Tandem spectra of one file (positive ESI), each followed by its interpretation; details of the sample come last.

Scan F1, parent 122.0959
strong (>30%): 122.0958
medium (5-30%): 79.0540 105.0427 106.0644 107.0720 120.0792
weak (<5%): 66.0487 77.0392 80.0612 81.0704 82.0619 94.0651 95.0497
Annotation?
Likely formula C8H11N ([M+H]+, ion C8H12N+). (p = 0.89). Retention 7.1 min.
Assigned peaks: m/z 122.0958 C8H12N+ (precursor); m/z 107.0720 C7H9N+•; m/z 106.0644 C7H8N+; m/z 94.0651 C6H8N+; m/z 81.0704 C6H9+; m/z 79.0540 C6H7+; m/z 77.0392 C6H5+
Candidates for C8H11N [M+H]+, with the chance of each: 2,4,6-Trimethylpyridine, Cc1cc(C)nc(C)c1, p=21%; 3,5-Xylidine, Cc1cc(C)cc(N)c1, p=4%; 2,3-Xylidine, Cc1cccc(N)c1C, p=3%; 2,4-Dimethylaniline, Cc1ccc(N)c(C)c1, p=3%; something else, p=69%

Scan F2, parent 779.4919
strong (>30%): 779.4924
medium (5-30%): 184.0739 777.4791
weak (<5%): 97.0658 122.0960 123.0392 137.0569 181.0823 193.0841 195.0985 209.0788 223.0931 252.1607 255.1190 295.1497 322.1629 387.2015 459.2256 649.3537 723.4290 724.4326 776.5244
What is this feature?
Mass differences fit C4H8 to 723.4290. Low-mass fragments fit 122.0960 C8H12N+. No confident formula. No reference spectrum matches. Retention 7.1 min.

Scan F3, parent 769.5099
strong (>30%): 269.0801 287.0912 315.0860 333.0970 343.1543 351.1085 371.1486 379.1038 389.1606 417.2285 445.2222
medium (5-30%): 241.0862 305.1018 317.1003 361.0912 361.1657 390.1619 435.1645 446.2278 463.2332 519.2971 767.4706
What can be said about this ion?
Best ion formula, uncertain: C42H73O12+. This ion alone may not settle the call. Retention 7.1 min.

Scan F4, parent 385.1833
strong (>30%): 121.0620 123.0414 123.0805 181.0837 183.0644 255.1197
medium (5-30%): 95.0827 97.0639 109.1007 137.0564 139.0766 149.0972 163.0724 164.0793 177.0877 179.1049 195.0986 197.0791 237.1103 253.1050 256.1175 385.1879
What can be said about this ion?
Low-mass fragments fit 109.1007 C8H13+. Tentative formulas, best first: C17H30NaO8+ (66% of fragment height). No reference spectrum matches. Retention 7.0 min.

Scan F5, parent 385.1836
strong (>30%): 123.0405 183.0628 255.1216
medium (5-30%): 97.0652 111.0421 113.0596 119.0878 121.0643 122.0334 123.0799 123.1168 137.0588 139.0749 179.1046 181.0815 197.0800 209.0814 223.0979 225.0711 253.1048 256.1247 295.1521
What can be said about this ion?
Low-mass fragments fit 123.1168 C9H15+, 121.0643 C8H9O+, 113.0596 C6H9O2+, 97.0652 C6H9O+. No confident formula. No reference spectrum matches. Retention 6.9 min.

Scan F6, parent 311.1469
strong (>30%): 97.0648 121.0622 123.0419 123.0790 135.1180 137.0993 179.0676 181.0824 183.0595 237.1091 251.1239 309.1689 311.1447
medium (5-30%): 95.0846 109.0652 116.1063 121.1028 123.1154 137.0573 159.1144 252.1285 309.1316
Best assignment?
Best ion formula, uncertain: C14H24NaO6+. Retention 6.9 min.

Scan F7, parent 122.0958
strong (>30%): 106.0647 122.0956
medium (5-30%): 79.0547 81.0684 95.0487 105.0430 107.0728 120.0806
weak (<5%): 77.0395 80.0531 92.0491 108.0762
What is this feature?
Likely formula C8H11N ([M+H]+, ion C8H12N+). (p = 0.89). Retention 7.1 min.
Assigned peaks: m/z 122.0956 C8H12N+ (precursor); m/z 107.0728 C7H9N+•; m/z 106.0647 C7H8N+; m/z 92.0491 C6H6N+; m/z 79.0547 C6H7+
Candidates for C8H11N [M+H]+, with the chance of each: 2,4,6-Trimethylpyridine, Cc1cc(C)nc(C)c1, p=21%; 3,5-Xylidine, Cc1cc(C)cc(N)c1, p=4%; 2,3-Xylidine, Cc1cccc(N)c1C, p=3%; 2,4-Dimethylaniline, Cc1ccc(N)c(C)c1, p=3%; something else, p=69%

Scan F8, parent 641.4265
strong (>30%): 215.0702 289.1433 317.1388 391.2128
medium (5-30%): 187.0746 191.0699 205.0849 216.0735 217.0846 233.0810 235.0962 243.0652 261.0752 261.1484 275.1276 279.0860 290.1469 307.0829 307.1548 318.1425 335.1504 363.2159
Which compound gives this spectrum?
Likely formula C35H60O10 ([M+H]+, ion C35H61O10+). This ion alone may not settle the call. (p = 0.71). Retention 6.8 min.
Assigned peaks: m/z 363.2159 C21H31O5+; m/z 317.1388 C18H21O5+; m/z 289.1433 C17H21O4+; m/z 279.0860 C14H15O6+; m/z 275.1276 C16H19O4+; m/z 261.1484 C16H21O3+; m/z 261.0752 C14H13O5+; m/z 243.0652 C14H11O4+; m/z 235.0962 C13H15O4+; m/z 233.0810 C13H13O4+; m/z 217.0846 C13H13O3+; m/z 215.0702 C13H11O3+; m/z 205.0849 C12H13O3+; m/z 191.0699 C11H11O3+; m/z 187.0746 C12H11O2+

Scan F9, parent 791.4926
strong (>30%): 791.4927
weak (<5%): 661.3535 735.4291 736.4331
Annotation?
Best ion formula, uncertain: C42H72NaO12+. A better scan would help confirm this. (p = 0.75). Retention 7.1 min.
Assigned peaks: m/z 791.4927 C42H72NaO12+ (precursor); m/z 735.4291 C38H64NaO12+; m/z 661.3535 C34H54NaO11+

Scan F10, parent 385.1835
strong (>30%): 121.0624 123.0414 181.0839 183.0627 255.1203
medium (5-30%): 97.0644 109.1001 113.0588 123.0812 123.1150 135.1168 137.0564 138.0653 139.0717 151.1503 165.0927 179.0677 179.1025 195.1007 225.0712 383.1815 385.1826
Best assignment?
Low-mass fragments fit 135.1168 C10H15+, 97.0644 C6H9O+. Tentative formulas, best first: C17H30NaO8+ (52% of fragment height). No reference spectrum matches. Retention 6.7 min.

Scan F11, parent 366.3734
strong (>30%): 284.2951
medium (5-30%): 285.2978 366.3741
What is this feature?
Tentatively N-cyclohexyloctadecanamide, CCCCCCCCCCCCCCCCCC(=O)NC1CCCCC1 or a related isomer (C24H47NO, [M+H]+). A better scan would help confirm this. (p = 0.68). Retention 7.2 min.
Assigned peaks: m/z 366.3741 C24H48NO+ (precursor); m/z 284.2951 C18H38NO+
Candidates for C24H47NO [M+H]+, with the chance of each: N-cyclohexyloctadecanamide, CCCCCCCCCCCCCCCCCC(=O)NC1CCCCC1, p=68%; something else, p=32%

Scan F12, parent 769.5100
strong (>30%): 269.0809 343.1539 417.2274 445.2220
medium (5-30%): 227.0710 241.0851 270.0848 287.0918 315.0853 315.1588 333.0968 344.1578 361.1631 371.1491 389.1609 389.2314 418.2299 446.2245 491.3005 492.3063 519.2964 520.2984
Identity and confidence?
Best ion formula, uncertain: C42H73O12+. This ion alone may not settle the call. (p = 0.70). Retention 7.2 min.
Assigned peaks: m/z 491.3005 C28H43O7+; m/z 417.2274 C24H33O6+; m/z 389.2314 C23H33O5+; m/z 371.1491 C21H23O6+; m/z 361.1631 C20H25O6+; m/z 343.1539 C20H23O5+; m/z 333.0968 C17H17O7+; m/z 315.1588 C19H23O4+; m/z 315.0853 C17H15O6+; m/z 287.0918 C16H15O5+; m/z 269.0809 C16H13O4+; m/z 241.0851 C15H13O3+

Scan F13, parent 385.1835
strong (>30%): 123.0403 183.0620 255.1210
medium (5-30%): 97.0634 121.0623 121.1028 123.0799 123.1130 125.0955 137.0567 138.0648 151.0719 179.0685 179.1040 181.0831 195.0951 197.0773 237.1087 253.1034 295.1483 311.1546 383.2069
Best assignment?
Low-mass fragments fit 125.0955 C8H13O+. No confident formula. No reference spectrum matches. Retention 6.9 min.

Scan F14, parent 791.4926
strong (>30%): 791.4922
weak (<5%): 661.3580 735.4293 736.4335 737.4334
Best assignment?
Best ion formula, uncertain: C42H72NaO12+. A better scan would help confirm this. (p = 0.74). Retention 7.1 min.
Assigned peaks: m/z 791.4922 C42H72NaO12+ (precursor); m/z 735.4293 C38H64NaO12+

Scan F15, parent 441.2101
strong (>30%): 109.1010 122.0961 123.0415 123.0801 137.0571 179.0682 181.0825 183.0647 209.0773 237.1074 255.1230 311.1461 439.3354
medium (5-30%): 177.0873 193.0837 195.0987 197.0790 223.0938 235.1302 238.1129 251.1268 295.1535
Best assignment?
Likely formula C20H34O9 ([M+Na]+, ion C20H34NaO9+). A better scan would help confirm this. (p = 0.79). Retention 6.7 min.
Assigned peaks: m/z 311.1461 C14H24NaO6+; m/z 295.1535 C16H23O5+; m/z 255.1230 C13H19O5+; m/z 251.1268 C14H19O4+; m/z 235.1302 C12H20NaO3+; m/z 223.0938 C10H16NaO4+; m/z 197.0790 C8H14NaO4+; m/z 195.0987 C9H16NaO3+; m/z 193.0837 C9H14NaO3+; m/z 183.0647 C9H11O4+; m/z 179.0682 C8H12NaO3+; m/z 177.0873 C9H14NaO2+; m/z 109.1010 C8H13+

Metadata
Source: Aureobasidium pullulans
MS platform: impact HD
Preparation in this study: Fungi grown on Cheerios-based solid medium, extracted, and analysed by LC-MS/MS on a Bruker impact HD QTOF.
Medium: Cheerios-based medium
Material: fungal culture extract
Title: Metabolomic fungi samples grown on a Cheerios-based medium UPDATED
Keywords: Metabolomic, fungi, Microbes, Cheerios
Accession: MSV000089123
